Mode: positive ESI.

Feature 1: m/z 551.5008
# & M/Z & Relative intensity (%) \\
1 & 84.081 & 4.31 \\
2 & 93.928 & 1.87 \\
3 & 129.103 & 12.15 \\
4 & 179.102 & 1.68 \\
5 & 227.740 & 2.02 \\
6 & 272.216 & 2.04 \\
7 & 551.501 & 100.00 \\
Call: Low-mass fragments fit 129.103 C6H13N2O+, 84.081 C5H10N+. Often a marker: 84.081 (lysine or pipecolate immonium); isomers are possible. Eluted at 12.0 min.

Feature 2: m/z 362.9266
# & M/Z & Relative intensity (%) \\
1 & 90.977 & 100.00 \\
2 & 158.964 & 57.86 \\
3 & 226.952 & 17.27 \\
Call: Probably not a sample metabolite as such: salt cluster ion, C5H5O10Na6+. Eluted at 12.9 min.

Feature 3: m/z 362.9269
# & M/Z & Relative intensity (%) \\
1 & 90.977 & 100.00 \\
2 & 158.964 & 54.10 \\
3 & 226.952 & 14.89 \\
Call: Probably not a sample metabolite as such: salt cluster ion, C5H5O10Na6+. Eluted at 12.7 min.

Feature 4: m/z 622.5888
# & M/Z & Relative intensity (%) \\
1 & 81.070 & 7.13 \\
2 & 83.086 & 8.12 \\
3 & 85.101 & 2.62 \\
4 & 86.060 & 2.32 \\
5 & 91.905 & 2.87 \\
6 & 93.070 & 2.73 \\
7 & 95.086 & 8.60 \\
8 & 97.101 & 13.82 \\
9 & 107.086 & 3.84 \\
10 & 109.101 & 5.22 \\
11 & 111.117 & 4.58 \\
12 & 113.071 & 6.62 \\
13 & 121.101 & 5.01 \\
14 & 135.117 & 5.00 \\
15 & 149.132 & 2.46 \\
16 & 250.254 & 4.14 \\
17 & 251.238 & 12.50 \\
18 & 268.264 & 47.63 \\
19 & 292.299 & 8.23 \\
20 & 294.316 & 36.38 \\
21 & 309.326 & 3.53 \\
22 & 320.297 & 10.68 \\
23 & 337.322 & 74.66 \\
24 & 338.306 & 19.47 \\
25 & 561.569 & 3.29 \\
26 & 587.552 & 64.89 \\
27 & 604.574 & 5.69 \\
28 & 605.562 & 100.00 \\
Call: Precursor loses NH3 to 605.562, H2O + NH3 to 587.552. Candidate ion formulas, none certain: C38H76N3O3+ 0.90. The first would be C38H75N3O3 as [M+H]+. Assuming C38H76N3O3+: peaks explained: 605.562 C38H73N2O3+, 587.552 C38H71N2O2+, 338.306 C21H40NO2+, 337.322 C21H41N2O+, 294.316 C20H40N+, 292.299 C20H38N+, 268.264 C17H34NO+, 251.238 C17H31O+, 250.254 C17H32N+, 135.117 C10H15+, 113.071 C5H9N2O+, 111.117 C8H15+, 109.101 C8H13+, 97.101 C7H13+, 95.086 C7H11+, 83.086 C6H11+, 81.070 C6H9+. Eluted at 11.7 min.

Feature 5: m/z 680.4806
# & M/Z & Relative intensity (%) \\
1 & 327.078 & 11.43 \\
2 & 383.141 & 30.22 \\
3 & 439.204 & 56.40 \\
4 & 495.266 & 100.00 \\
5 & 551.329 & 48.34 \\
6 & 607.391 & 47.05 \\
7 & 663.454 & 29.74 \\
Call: Likely Tris(2,4-di-tert-butylphenyl)phosphate, CC(C)(C)c1ccc(OP(=O)(Oc2ccc(C(C)(C)C)cc2C(C)(C)C)Oc2ccc(C(C)(C)C)cc2C(C)(C)C)c(C(C)(C)C)c1 (C42H63O4P, [M+NH4]+). Class: Organic phosphoric acids and derivatives. Eluted at 11.7 min.
Ranked candidates for C42H63O4P [M+NH4]+: Tris(2,4-di-tert-butylphenyl)phosphate, CC(C)(C)c1ccc(OP(=O)(Oc2ccc(C(C)(C)C)cc2C(C)(C)C)Oc2ccc(C(C)(C)C)cc2C(C)(C)C)c(C(C)(C)C)c1: 84% | not listed: 16%
Peak assignments: m/z 327.078 C18H16O4P+ | m/z 383.141 C22H24O4P+ | m/z 439.204 C26H32O4P+ | m/z 495.266 C30H40O4P+ | m/z 551.329 C34H48O4P+ | m/z 607.391 C38H56O4P+ (C4H11N lost) | m/z 663.454 C42H64O4P+ (NH3 lost)

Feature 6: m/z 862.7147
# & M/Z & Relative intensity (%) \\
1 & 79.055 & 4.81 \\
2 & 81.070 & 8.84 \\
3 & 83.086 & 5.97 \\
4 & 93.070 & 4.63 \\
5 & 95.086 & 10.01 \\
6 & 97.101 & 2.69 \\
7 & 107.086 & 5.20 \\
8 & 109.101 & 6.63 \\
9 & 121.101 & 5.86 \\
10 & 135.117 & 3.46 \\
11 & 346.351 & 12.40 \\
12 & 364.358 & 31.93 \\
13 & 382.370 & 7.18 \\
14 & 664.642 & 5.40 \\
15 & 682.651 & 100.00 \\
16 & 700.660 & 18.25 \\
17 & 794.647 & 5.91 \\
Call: Tentatively the lipid HexCer 46:3;O3 (C52H97NO9, [M+H-H2O]+). Eluted at 13.2 min.
Peak assignments: m/z 79.055 C6H7+ | m/z 81.070 C6H9+ | m/z 83.086 C6H11+ | m/z 93.070 C7H9+ | m/z 95.086 C7H11+ | m/z 107.086 C8H11+ | m/z 109.101 C8H13+ | m/z 364.358 C24H46NO+ | m/z 382.370 C24H48NO2+ | m/z 664.642 C46H82NO+ | m/z 682.651 C46H84NO2+ | m/z 700.660 C46H86NO3+ | m/z 794.647 C47H88NO8+ (C5H8 lost)

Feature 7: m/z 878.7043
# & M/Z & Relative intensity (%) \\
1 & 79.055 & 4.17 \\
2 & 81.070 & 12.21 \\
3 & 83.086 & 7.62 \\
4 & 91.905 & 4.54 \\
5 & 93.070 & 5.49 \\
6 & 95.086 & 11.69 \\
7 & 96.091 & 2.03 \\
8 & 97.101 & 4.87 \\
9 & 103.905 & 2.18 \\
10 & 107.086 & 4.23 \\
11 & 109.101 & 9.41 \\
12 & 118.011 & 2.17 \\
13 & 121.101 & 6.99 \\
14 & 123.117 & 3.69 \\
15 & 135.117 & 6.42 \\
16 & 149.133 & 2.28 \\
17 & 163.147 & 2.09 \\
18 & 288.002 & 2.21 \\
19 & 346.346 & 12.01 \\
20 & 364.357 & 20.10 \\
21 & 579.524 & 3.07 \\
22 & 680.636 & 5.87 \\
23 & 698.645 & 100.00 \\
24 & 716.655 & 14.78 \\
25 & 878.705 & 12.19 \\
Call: Ion C52H96NO9+, likely [M+H-H2O]+ of C52H97NO10; structure open. A better scan would help confirm this. Eluted at 11.0 min.
Peak assignments: m/z 79.055 C6H7+ | m/z 81.070 C6H9+ | m/z 83.086 C6H11+ | m/z 93.070 C7H9+ | m/z 95.086 C7H11+ | m/z 97.101 C7H13+ | m/z 107.086 C8H11+ | m/z 109.101 C8H13+ | m/z 135.117 C10H15+ | m/z 346.346 C24H44N+ | m/z 364.357 C24H46NO+ | m/z 680.636 C46H82NO2+ | m/z 698.645 C46H84NO3+ | m/z 716.655 C46H86NO4+ | m/z 878.705 C52H96NO9+ (precursor)

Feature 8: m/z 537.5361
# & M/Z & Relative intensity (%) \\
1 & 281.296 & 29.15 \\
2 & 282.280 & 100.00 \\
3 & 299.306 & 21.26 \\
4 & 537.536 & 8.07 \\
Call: [M+H]+ of C34H68N2O2; probably N-[2-(hexadecanoylamino)ethyl]hexadecanamide, CCCCCCCCCCCCCCCC(=O)NCCNC(=O)CCCCCCCCCCCCCCC or a near isomer. Class: Fatty Acyls. Eluted at 13.1 min.
Ranked candidates for C34H68N2O2 [M+H]+: N-[2-(hexadecanoylamino)ethyl]hexadecanamide, CCCCCCCCCCCCCCCC(=O)NCCNC(=O)CCCCCCCCCCCCCCC: 73% | 2-hexyl-N-[2-(2-hexyldecanoylamino)ethyl]decanamide, CCCCCCCCC(CCCCCC)C(=O)NCCNC(=O)C(CCCCCC)CCCCCCCC: 4% | not listed: 23%
Peak assignments: m/z 281.296 C18H37N2+ | m/z 282.280 C18H36NO+ | m/z 299.306 C18H39N2O+ | m/z 537.536 C34H69N2O2+ (precursor)

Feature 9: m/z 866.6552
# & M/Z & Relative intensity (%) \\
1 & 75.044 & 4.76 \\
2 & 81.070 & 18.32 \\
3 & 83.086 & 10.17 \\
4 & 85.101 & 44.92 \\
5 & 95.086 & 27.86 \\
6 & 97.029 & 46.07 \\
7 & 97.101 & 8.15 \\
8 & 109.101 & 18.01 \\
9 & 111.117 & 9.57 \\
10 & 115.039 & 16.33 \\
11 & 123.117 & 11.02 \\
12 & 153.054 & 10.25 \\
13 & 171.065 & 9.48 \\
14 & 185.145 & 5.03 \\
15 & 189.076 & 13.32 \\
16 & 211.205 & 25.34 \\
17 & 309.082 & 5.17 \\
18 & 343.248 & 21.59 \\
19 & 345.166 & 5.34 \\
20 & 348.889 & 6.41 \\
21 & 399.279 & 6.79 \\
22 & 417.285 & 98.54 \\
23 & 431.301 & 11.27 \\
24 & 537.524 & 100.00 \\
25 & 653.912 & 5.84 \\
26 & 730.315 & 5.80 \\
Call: Ion C46H92NO13+, likely [M+NH4]+ of C46H88O13; structure open. Class: Glycerolipids. Eluted at 11.3 min.
Peak assignments: m/z 75.044 C3H7O2+ | m/z 81.070 C6H9+ | m/z 83.086 C6H11+ | m/z 85.101 C6H13+ | m/z 95.086 C7H11+ | m/z 97.029 C5H5O2+ | m/z 97.101 C7H13+ | m/z 109.101 C8H13+ | m/z 111.117 C8H15+ | m/z 115.039 C5H7O3+ | m/z 123.117 C9H15+ | m/z 153.054 C8H9O3+ | m/z 171.065 C8H11O4+ | m/z 189.076 C8H13O5+ | m/z 211.205 C14H27O+ | m/z 309.082 C11H17O10+ | m/z 343.248 C19H35O5+ | m/z 417.285 C22H41O7+ | m/z 431.301 C23H43O7+ | m/z 537.524 C35H69O3+

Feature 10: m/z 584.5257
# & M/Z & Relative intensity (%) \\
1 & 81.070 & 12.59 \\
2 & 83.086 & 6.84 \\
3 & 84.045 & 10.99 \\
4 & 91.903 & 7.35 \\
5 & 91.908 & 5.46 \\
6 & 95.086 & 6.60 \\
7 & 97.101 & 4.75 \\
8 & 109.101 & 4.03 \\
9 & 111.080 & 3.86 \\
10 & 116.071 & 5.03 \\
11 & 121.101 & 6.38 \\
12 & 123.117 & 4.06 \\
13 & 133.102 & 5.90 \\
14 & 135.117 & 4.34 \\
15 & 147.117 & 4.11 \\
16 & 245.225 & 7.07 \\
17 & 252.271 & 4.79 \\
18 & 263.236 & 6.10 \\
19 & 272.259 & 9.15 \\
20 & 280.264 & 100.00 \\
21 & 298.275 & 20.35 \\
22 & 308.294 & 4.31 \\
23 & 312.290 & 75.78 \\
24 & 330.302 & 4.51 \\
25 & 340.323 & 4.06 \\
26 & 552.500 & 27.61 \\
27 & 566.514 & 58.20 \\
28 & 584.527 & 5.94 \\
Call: Tentatively the lipid Cer 35:1;O4 (C35H69NO5, [M+H]+). Eluted at 11.0 min.
Peak assignments: m/z 81.070 C6H9+ | m/z 83.086 C6H11+ | m/z 84.045 C4H6NO+ | m/z 95.086 C7H11+ | m/z 97.101 C7H13+ | m/z 109.101 C8H13+ | m/z 116.071 C5H10NO2+ | m/z 123.117 C9H15+ | m/z 133.102 C10H13+ | m/z 135.117 C10H15+ | m/z 147.117 C11H15+ | m/z 263.236 C18H31O+ | m/z 272.259 C16H34NO2+ | m/z 280.264 C18H34NO+ | m/z 298.275 C18H36NO2+ | m/z 308.294 C20H38NO+ | m/z 312.290 C19H38NO2+ | m/z 330.302 C19H40NO3+ | m/z 552.500 C34H66NO4+ (CH4O lost) | m/z 566.514 C35H68NO4+ (H2O lost) | m/z 584.527 C35H70NO5+ (precursor)

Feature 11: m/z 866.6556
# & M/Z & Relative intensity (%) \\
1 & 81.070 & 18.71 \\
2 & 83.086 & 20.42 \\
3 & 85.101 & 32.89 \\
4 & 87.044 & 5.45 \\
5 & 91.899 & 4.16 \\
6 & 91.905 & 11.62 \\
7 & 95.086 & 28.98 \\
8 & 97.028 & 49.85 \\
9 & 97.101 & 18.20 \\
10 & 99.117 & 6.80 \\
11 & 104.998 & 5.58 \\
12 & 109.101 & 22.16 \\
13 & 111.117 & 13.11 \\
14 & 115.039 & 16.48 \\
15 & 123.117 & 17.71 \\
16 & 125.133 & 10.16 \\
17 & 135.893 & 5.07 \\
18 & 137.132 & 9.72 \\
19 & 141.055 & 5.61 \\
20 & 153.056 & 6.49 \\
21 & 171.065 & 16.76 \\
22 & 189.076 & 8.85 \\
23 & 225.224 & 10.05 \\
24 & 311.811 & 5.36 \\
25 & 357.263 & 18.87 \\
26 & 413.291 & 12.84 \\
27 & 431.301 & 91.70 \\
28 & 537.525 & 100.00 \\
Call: Low-mass fragments fit 153.056 C8H9O3+, 141.055 C7H9O3+, 137.132 C10H17+, 125.133 C9H17+, 123.117 C9H15+, 115.039 C5H7O3+, 111.117 C8H15+, 109.101 C8H13+, 99.117 C7H15+, 97.101 C7H13+, 97.028 C5H5O2+, 95.086 C7H11+, 87.044 C4H7O2+, 85.101 C6H13+, 83.086 C6H11+, 81.070 C6H9+. Eluted at 10.9 min.

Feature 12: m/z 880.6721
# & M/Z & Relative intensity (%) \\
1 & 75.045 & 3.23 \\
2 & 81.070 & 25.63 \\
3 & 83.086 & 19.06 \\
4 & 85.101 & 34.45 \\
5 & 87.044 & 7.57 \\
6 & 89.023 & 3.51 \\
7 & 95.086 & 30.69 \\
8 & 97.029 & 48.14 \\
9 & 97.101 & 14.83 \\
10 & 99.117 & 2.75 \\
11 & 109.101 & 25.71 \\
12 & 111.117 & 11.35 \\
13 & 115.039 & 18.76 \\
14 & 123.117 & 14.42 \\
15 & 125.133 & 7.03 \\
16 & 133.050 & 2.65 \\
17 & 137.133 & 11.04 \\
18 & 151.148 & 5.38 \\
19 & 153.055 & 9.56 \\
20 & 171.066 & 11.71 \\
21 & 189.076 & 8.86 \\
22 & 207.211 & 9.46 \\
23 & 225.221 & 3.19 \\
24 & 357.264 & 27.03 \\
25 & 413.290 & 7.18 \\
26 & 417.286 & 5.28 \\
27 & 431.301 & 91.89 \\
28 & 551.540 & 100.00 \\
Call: Low-mass fragments fit 151.148 C11H19+, 137.133 C10H17+, 125.133 C9H17+, 123.117 C9H15+, 115.039 C5H7O3+, 111.117 C8H15+, 109.101 C8H13+, 97.101 C7H13+, 97.029 C5H5O2+, 95.086 C7H11+, 87.044 C4H7O2+, 85.101 C6H13+, 83.086 C6H11+, 81.070 C6H9+. Eluted at 11.6 min.

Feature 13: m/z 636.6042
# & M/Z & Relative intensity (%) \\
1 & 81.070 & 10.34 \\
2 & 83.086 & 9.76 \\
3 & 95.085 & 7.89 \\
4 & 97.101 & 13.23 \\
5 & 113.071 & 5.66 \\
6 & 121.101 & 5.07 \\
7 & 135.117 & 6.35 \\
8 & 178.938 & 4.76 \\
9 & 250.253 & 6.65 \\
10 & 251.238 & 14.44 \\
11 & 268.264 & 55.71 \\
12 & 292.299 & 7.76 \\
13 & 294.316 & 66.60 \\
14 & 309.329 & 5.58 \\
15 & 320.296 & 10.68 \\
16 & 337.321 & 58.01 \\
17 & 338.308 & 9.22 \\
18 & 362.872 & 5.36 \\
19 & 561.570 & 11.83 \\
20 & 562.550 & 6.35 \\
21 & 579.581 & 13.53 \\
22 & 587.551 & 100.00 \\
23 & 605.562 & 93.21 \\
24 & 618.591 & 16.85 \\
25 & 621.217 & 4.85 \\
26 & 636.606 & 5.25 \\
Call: Precursor loses CH5N to 605.562. Candidate ion formulas, none certain: C39H78N3O3+ 0.87. The first would be C39H77N3O3 as [M+H]+. Assuming C39H78N3O3+: fragment formulas: 618.591 C39H76N3O2+, 605.562 C38H73N2O3+, 587.551 C38H71N2O2+, 579.581 C37H75N2O2+, 561.570 C37H73N2O+, 337.321 C21H41N2O+, 320.296 C21H38NO+, 294.316 C20H40N+, 292.299 C20H38N+, 268.264 C17H34NO+, 251.238 C17H31O+, 250.253 C17H32N+, 135.117 C10H15+, 113.071 C5H9N2O+, 97.101 C7H13+, 95.085 C7H11+, 83.086 C6H11+, 81.070 C6H9+. Eluted at 11.9 min.

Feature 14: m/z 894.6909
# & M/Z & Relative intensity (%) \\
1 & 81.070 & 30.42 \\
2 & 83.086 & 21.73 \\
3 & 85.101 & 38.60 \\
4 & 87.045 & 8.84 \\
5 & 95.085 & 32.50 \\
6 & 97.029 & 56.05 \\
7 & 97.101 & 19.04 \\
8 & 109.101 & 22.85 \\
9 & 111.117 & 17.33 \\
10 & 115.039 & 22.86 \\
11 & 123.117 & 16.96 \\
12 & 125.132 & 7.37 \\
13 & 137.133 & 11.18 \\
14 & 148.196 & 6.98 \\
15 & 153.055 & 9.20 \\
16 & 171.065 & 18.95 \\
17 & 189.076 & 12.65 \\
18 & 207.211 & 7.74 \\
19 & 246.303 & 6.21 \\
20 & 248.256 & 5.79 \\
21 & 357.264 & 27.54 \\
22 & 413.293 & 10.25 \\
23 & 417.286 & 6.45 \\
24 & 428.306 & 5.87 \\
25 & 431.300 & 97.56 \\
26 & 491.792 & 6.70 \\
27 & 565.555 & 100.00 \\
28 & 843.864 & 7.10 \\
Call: Low-mass fragments fit 153.055 C8H9O3+, 137.133 C10H17+, 125.132 C9H17+, 123.117 C9H15+, 115.039 C5H7O3+, 111.117 C8H15+, 109.101 C8H13+, 97.101 C7H13+, 97.029 C5H5O2+, 95.085 C7H11+, 87.045 C4H7O2+, 85.101 C6H13+, 83.086 C6H11+, 81.070 C6H9+. Eluted at 11.9 min.

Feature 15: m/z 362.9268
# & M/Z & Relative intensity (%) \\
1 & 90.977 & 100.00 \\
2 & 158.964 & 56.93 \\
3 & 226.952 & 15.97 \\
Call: Probably not a sample metabolite as such: salt cluster ion, C5H5O10Na6+. Eluted at 13.0 min.

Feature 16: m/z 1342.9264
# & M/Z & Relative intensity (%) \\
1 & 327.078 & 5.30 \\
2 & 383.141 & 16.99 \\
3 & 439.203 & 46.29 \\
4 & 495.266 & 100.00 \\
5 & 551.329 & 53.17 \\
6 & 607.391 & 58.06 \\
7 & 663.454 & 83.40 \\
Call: Ion formula probably C84H130NO8P2+. This ion alone may not settle the call. Some main peaks are unassigned, so the spectrum may be mixed. Eluted at 11.8 min.

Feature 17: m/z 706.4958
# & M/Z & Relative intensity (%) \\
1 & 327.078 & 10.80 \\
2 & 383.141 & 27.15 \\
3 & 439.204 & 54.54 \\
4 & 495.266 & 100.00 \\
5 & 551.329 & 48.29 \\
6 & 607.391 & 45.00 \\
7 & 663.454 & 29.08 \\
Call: Candidate ion formulas, none certain: C46H64N3O3+ 0.14. Eluted at 11.8 min.

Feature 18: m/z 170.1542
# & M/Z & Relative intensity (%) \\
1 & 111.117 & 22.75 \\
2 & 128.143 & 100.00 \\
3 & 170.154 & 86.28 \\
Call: Ion C10H20NO+, likely [M+H]+ of C10H19NO; structure open. Eluted at 12.5 min.
Peak assignments: m/z 111.117 C8H15+ (C2H5NO lost) | m/z 128.143 C8H18N+ (C2H2O lost) | m/z 170.154 C10H20NO+ (precursor)

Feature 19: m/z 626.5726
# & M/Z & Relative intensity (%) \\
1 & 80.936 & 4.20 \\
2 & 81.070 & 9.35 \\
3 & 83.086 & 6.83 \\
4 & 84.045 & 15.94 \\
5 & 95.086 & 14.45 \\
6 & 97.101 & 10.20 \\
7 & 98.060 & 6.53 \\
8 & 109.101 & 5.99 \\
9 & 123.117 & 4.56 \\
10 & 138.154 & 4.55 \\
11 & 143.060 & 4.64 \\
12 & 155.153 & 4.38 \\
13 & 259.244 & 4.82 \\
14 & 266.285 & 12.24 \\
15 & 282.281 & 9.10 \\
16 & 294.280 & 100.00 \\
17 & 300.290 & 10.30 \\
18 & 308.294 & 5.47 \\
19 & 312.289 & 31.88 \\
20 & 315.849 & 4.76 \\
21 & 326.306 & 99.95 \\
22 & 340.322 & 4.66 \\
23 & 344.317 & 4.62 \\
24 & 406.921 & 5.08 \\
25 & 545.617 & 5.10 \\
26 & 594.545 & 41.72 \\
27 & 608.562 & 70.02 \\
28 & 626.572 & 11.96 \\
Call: Probably Cer 38:1;O4, C38H75NO5, as [M+H]+. Eluted at 12.2 min.
Peak assignments: m/z 81.070 C6H9+ | m/z 83.086 C6H11+ | m/z 84.045 C4H6NO+ | m/z 95.086 C7H11+ | m/z 97.101 C7H13+ | m/z 98.060 C5H8NO+ | m/z 109.101 C8H13+ | m/z 123.117 C9H15+ | m/z 266.285 C18H36N+ | m/z 282.281 C18H36NO+ | m/z 294.280 C19H36NO+ | m/z 300.290 C18H38NO2+ | m/z 308.294 C20H38NO+ | m/z 312.289 C19H38NO2+ | m/z 326.306 C20H40NO2+ | m/z 340.322 C21H42NO2+ | m/z 344.317 C20H42NO3+ | m/z 594.545 C37H72NO4+ (CH4O lost) | m/z 608.562 C38H74NO4+ (H2O lost) | m/z 626.572 C38H76NO5+ (precursor)

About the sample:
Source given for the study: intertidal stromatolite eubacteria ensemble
Instrument: Q Exactive
Preparation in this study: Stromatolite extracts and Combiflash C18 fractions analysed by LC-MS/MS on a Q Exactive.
Setting: intertidal pool
Title: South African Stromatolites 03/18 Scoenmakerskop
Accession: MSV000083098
